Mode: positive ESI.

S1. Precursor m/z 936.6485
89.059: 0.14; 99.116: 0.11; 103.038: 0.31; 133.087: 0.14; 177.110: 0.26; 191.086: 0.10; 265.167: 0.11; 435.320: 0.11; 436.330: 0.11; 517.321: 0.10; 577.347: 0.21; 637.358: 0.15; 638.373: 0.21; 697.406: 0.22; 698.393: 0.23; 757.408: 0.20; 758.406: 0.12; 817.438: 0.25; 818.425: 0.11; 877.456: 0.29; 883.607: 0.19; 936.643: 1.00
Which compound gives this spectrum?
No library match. Formula: undetermined. By mass alone: 103.038 C4H7O3+, 99.116 C7H15+, 89.059 C4H9O2+. RT 406 s.

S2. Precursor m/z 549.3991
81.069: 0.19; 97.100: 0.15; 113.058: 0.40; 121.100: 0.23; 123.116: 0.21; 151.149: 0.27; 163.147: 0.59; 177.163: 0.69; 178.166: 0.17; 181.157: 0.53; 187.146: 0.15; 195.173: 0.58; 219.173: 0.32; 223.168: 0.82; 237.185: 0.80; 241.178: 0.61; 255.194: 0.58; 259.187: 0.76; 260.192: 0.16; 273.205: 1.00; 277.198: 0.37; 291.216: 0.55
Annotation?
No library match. Formula: undetermined. By mass alone: 163.147 C12H19+, 123.116 C9H15+, 121.100 C9H13+. RT 361 s.

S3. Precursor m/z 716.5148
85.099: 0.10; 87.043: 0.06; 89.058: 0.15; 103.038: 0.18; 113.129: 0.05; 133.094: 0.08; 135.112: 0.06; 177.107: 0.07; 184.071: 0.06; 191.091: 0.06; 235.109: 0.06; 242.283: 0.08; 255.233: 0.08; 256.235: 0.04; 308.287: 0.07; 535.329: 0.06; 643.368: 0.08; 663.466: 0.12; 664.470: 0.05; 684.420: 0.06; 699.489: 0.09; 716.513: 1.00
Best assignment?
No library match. Formula: undetermined. Mass differences fit NH3 to 699.489. By mass alone: 103.038 C4H7O3+, 89.058 C4H9O2+, 87.043 C4H7O2+. RT 410 s.

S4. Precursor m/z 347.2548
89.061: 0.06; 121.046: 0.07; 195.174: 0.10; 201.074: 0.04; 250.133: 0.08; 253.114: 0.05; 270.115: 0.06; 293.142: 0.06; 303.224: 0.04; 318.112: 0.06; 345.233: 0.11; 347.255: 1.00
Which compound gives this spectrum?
Ion formula probably C20H36NaO3+. This ion alone may not settle the call. RT 448 s.

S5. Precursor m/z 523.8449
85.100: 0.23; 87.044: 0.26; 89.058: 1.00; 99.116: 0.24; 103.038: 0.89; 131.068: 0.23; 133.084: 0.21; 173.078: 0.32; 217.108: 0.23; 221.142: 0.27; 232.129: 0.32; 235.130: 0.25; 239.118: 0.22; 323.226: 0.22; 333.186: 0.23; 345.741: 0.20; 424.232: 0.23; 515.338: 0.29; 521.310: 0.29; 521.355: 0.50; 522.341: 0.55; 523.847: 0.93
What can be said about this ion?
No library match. Formula: undetermined. By mass alone: 103.038 C4H7O3+, 89.058 C4H9O2+, 87.044 C4H7O2+. RT 404 s.

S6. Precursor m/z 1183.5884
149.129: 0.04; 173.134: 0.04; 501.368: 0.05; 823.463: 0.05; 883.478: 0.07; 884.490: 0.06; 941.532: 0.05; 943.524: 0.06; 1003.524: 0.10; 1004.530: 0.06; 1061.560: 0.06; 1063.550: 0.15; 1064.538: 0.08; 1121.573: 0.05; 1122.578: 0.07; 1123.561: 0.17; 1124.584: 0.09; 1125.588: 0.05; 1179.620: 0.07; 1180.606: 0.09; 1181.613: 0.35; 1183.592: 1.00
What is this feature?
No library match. Formula: undetermined. Mass differences fit C2H4O2 to 1123.561, C6H12O6 to 1003.524. RT 416 s.

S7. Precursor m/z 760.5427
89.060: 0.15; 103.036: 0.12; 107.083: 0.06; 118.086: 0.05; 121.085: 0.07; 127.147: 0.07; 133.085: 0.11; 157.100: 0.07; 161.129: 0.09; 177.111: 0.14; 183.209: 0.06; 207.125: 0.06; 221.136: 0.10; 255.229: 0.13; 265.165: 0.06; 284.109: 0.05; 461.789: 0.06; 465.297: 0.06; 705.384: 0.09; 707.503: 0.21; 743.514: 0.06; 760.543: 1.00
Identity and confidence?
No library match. Formula: undetermined. Mass differences fit NH3 to 743.514. By mass alone: 157.100 C12H13+, 121.085 C5H13O3+, 89.060 C4H9O2+. RT 410 s.

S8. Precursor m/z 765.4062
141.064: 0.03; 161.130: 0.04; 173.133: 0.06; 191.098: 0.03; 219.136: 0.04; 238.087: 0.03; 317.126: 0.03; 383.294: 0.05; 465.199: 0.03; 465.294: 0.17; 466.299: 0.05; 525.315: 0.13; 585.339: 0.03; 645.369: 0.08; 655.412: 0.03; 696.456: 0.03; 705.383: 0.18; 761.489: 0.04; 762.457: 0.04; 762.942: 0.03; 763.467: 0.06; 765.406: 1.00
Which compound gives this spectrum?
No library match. Formula: undetermined. Mass differences fit C2H4O2 to 705.383, C6H12O6 to 585.339. RT 404 s.

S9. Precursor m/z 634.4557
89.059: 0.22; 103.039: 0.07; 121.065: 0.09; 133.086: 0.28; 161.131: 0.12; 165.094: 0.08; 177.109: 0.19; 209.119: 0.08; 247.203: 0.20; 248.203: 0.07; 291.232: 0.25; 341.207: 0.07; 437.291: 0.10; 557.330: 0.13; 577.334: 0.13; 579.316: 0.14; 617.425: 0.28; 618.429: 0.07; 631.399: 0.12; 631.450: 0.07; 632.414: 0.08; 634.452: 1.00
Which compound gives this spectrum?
The ion is C33H64NO10+. A better scan would help confirm this. (p = 0.98). RT 383 s.

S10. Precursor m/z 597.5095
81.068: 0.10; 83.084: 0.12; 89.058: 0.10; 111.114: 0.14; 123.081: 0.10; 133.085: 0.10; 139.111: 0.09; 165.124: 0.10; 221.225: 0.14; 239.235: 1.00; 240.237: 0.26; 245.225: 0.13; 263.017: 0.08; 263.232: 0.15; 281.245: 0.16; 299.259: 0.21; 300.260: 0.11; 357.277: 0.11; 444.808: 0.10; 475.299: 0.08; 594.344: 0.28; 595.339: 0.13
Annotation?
Ion formula probably C36H69O6+. A better scan would help confirm this. (p = 0.78). RT 405 s.

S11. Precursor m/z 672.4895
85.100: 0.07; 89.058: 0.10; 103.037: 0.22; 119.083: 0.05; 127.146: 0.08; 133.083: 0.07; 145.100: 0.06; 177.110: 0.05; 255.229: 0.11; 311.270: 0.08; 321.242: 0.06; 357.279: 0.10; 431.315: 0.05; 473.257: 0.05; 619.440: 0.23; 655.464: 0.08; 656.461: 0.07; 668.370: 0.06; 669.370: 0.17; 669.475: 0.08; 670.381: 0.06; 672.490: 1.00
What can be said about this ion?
Ion formula probably C33H70NO12+. A better scan would help confirm this. (p = 0.77). RT 411 s.

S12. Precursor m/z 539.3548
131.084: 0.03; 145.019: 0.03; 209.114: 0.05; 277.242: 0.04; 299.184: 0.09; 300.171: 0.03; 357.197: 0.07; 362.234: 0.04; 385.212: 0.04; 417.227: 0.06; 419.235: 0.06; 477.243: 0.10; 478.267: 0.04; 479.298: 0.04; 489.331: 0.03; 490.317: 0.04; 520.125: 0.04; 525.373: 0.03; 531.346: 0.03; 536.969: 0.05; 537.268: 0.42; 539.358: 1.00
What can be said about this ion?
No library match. Formula: undetermined. RT 357 s.

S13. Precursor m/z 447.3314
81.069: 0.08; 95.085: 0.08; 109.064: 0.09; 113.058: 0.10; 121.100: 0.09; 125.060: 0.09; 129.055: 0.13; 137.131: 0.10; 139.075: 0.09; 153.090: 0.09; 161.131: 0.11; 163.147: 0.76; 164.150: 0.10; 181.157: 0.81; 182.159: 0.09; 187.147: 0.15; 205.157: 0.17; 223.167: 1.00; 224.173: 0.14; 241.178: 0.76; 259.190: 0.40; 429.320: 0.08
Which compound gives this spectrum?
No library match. Formula candidates: C24H47O7+ (score 0.67, explains 89%); C25H43N4O3+ (score 0.33, explains 93%). The first would be C24H46O7 as [M+H]+. Assuming C24H47O7+: fragments: 241.178 C14H25O3+, 223.167 C14H23O2+, 181.157 C12H21O+, 163.147 C12H19+. RT 379 s.

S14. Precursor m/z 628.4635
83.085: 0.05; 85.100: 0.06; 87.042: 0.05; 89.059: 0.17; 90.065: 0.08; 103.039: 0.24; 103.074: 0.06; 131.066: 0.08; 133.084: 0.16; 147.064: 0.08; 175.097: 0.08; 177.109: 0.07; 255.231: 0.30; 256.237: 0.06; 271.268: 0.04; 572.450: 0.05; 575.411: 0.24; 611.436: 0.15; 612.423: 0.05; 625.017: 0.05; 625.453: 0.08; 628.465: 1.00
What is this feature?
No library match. Formula: undetermined. Mass differences fit NH3 to 611.436. By mass alone: 89.059 C4H9O2+, 85.100 C6H13+, 83.085 C6H11+. RT 413 s.

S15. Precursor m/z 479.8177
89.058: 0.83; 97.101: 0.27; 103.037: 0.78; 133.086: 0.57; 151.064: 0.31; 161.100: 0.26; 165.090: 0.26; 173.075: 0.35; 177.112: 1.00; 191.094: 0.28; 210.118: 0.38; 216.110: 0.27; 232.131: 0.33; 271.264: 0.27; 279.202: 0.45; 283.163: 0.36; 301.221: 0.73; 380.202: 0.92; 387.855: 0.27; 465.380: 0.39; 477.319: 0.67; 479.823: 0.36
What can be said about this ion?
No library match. Formula: undetermined. By mass alone: 103.037 C4H7O3+, 97.101 C7H13+, 89.058 C4H9O2+. RT 406 s.

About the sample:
Species: Homo sapiens
Instrument: maXis impact HD
Preparation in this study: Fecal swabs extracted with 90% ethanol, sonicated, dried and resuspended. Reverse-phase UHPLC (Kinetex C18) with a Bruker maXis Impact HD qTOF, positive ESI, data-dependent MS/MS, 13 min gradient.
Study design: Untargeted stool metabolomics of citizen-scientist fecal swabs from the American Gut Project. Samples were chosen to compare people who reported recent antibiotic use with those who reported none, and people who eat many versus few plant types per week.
Extract: 90% ethanol-water
Material: stool (fecal swab)
Method: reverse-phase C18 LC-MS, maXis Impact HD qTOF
Study: American Gut Phase 1 - Metabolomics
Repository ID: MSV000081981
